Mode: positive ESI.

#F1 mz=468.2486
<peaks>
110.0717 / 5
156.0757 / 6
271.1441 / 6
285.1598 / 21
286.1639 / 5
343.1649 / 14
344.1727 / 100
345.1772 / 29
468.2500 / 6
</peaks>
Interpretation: Tentative composition C26H34N3O5+. Possibly formed in the source. Confidence 0.84. Retention time: 3.9 min.
Assigned peaks: m/z 110.0717 C5H8N3+ | m/z 156.0757 C6H10N3O2+ | m/z 271.1441 C16H19N2O2+ | m/z 285.1598 C17H21N2O2+ | m/z 343.1649 C19H23N2O4+ | m/z 344.1727 C19H24N2O4+• | m/z 468.2500 C26H34N3O5+ (precursor)

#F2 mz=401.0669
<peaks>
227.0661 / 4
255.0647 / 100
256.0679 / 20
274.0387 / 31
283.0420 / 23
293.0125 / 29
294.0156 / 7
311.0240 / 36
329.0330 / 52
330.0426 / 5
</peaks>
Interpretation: Reads as siloxane background ion. This scan alone may not settle the call. Confidence 0.88. Retention time: 4.0 min.

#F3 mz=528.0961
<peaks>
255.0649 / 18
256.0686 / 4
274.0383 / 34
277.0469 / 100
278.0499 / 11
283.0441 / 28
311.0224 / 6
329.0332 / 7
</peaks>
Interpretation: Formula candidates: C25H22NO10S+, score 0.24. Retention time: 4.0 min.

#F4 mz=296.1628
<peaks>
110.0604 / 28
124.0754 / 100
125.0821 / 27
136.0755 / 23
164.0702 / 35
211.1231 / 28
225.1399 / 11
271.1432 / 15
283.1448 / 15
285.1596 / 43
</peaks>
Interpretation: By mass alone: 136.0755 C8H10NO+, 125.0821 C5H9N4+, 124.0754 C7H10NO+, 110.0604 C6H8NO+. Possible markers: 136.0755 (tyrosine immonium). Retention time: 4.2 min.

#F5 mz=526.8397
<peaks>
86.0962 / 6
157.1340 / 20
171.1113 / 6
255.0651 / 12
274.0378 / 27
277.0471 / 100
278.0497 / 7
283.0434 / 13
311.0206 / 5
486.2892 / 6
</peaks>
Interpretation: By mass alone: 157.1340 C8H17N2O+, 86.0962 C5H12N+. Retention time: 4.0 min.

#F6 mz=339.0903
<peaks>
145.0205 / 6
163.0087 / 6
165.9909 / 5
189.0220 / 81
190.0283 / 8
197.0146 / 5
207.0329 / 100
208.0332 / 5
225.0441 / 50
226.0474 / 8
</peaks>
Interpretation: Reads as siloxane background ion. Confidence 0.95. Retention time: 4.0 min.

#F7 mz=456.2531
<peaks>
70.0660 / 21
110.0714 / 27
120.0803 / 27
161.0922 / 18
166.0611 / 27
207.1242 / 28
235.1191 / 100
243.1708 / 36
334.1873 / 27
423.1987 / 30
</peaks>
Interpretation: By mass alone: 161.0922 C6H13N2O3+, 120.0803 C8H10N+, 110.0714 C5H8N3+. Possible markers: 120.0803 (phenylalanine immonium), 110.0714 (histidine immonium). Retention time: 3.9 min.

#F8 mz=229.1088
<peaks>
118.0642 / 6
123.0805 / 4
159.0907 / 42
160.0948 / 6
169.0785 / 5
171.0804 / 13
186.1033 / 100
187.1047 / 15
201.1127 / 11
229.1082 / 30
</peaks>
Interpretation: Tentative composition C12H13N4O+. This spectrum alone may not be enough to confirm it. Confidence 0.83. Retention time: 3.9 min.
Assigned peaks: m/z 118.0642 C8H8N+ | m/z 123.0805 C8H11O+ | m/z 159.0907 C10H11N2+ (C2H2N2O lost) | m/z 186.1033 C11H12N3+ (HNCO lost) | m/z 201.1127 C11H13N4+ (CO lost) | m/z 229.1082 C12H13N4O+ (precursor)

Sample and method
Sample origin: Acinonyx jubatus
Acquired on: maXis
Preparation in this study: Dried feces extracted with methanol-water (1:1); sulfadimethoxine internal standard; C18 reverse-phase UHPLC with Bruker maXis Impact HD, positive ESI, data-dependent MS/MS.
Run details: material: feces; method: C18 positive ESI maXis; health: healthy; time: DAY 74
Study: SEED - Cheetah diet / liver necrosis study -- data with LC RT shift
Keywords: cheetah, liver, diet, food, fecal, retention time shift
